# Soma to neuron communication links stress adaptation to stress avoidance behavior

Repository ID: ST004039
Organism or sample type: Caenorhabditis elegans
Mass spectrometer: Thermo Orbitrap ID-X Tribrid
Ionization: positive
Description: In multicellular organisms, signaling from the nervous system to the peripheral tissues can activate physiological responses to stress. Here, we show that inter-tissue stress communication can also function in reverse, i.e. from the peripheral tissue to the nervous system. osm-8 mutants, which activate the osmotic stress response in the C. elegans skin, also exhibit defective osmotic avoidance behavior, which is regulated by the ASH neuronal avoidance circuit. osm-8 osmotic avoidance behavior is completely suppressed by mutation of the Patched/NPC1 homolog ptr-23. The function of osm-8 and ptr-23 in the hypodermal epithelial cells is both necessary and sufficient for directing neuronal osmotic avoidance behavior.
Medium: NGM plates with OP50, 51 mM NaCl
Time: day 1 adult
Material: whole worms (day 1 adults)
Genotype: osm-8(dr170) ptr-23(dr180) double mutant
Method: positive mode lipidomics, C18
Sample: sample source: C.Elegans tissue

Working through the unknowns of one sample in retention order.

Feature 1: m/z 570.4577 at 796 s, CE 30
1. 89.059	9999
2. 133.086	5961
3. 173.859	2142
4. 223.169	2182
Best ion formula, uncertain: C29H64NO9+. Estimated probability 0.62.
Peak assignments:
- 89.059: C4H9O2+
- 133.086: C6H13O3+
- 223.169: C14H23O2+

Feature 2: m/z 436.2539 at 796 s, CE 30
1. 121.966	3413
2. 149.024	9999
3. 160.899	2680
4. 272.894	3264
Best ion formula, uncertain: C20H38NO9+. This ion alone may not settle the call. Estimated probability 0.55. The spectrum may be mixed.
Peak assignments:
- 149.024: C8H5O3+

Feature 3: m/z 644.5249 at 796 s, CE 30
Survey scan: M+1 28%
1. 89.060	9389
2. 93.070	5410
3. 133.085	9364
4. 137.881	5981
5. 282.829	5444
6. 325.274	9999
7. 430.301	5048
Best ion formula, uncertain: C40H70NO5+.
Peak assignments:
- 93.070: C7H9+
- 325.274: C20H37O3+

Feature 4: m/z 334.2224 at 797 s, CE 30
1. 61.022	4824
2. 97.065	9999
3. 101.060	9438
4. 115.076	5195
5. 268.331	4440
Best ion formula, uncertain: C16H32NO6+. Estimated probability 0.71. The spectrum may be mixed.
Peak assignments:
- 97.065: C6H9O+
- 101.060: C5H9O2+
- 115.076: C6H11O2+

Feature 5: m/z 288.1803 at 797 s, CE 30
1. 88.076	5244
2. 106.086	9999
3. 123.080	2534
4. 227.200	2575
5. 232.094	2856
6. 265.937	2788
The ion is C14H26NO5+. A better scan would help confirm this. Estimated probability 0.95. The spectrum may be mixed.
Peak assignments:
- 88.076: C4H10NO+
- 106.086: C4H12NO2+ (loss of C10H14O3)
- 123.080: C8H11O+ (loss of C6H15NO4)

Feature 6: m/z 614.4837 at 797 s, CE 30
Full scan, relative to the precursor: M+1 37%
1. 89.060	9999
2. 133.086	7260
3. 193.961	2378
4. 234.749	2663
Ion C31H68NO10+, likely [M+NH4]+ of C31H64O10; structure open. Estimated probability 0.72.
Candidates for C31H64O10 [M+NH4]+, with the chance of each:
- CCCCCCCCCCCCCOCCOCCOCCOCCOCCOCCOCCOCCOCCO: 26%
- not listed: 74%
Peak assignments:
- 89.060: C4H9O2+
- 133.086: C6H13O3+

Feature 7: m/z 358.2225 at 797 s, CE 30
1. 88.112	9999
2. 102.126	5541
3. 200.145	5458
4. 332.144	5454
Best ion formula, uncertain: C18H32NO6+. This ion alone may not settle the call. The spectrum may be mixed.

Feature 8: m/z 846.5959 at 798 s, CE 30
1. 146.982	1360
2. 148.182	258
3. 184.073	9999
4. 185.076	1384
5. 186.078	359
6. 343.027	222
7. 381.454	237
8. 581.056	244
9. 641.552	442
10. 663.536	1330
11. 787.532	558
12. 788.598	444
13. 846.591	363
The ion is C47H86NNaO8P+. Likely class: Glycerophospholipids. A better scan would help confirm this. Estimated probability 0.91. The spectrum may be mixed.
Peak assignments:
- 146.982: C2H5NaO4P+
- 846.591: C47H86NNaO8P+ (precursor)

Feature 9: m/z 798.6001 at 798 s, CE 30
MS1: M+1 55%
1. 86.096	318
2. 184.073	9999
Best ion formula, uncertain: C43H86NNaO8P+. This ion alone may not settle the call. Estimated probability 0.76.

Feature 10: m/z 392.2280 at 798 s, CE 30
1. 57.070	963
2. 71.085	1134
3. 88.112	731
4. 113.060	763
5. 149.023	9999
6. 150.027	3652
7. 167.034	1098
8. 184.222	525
Best ion formula, uncertain: C18H34NO8+. This ion alone may not settle the call. Estimated probability 0.62. The spectrum may be mixed.
Peak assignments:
- 57.070: C4H9+
- 71.085: C5H11+
- 88.112: C5H14N+
- 113.060: C6H9O2+
- 149.023: C8H5O3+
- 167.034: C8H7O4+

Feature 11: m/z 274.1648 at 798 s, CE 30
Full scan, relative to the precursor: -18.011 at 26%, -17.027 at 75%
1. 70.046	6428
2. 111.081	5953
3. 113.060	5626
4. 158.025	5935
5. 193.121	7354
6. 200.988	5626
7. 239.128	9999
Best ion formula, uncertain: C13H24NO5+. A better scan would help confirm this. Estimated probability 0.85.
Peak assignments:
- 111.081: C7H11O+ (loss of C6H13NO4)
- 113.060: C6H9O2+ (loss of C7H15NO3)
- 193.121: C12H17O2+ (loss of CH7NO3)
- 239.128: C13H19O4+ (loss of H2O + NH3)

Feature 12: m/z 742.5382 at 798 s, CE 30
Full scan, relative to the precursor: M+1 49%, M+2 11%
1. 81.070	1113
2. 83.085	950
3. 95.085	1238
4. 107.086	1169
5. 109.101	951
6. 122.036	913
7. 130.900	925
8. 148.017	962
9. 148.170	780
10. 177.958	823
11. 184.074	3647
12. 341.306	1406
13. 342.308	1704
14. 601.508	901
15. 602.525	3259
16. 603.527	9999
Ion C41H77NO8P+, likely [M+H]+ of C41H76NO8P; structure open. Likely class: Glycerophospholipids. Estimated probability 0.81.
Peak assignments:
- 81.070: C6H9+
- 83.085: C6H11+
- 95.085: C7H11+
- 107.086: C8H11+
- 109.101: C8H13+
- 184.074: C5H15NO4P+
- 602.525: C35H73NO4P+ (loss of C6H4O4)

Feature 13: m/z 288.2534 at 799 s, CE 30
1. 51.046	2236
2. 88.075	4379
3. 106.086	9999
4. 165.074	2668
[M+H]+ of C16H33NO3; a weak lead is Lauryl diethanolamide, CCCCCCCCCCCC(=O)N(CCO)CCO or something close to it. Estimated probability 0.64. The spectrum may be mixed.
Candidates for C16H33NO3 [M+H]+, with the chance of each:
- Lauryl diethanolamide, CCCCCCCCCCCC(=O)N(CCO)CCO: 32%
- not listed: 68%
Peak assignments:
- 88.075: C4H10NO+
- 106.086: C4H12NO2+ (loss of C12H22O)

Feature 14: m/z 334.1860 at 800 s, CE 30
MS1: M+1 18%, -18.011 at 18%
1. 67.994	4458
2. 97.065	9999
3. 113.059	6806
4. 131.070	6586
Ion C15H28NO7+, likely [M+NH4]+ of C15H24O7; structure open. A better scan would help confirm this. Estimated probability 0.75.
Peak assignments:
- 97.065: C6H9O+
- 113.059: C6H9O2+
- 131.070: C6H11O3+

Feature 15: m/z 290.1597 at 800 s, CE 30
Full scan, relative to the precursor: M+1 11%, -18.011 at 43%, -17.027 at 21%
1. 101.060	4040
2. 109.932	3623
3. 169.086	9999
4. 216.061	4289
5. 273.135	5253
Best ion formula, uncertain: C13H24NO6+. Estimated probability 0.80.
Peak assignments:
- 101.060: C5H9O2+ (loss of C8H15NO4)
- 169.086: C9H13O3+ (loss of C4H11NO3)
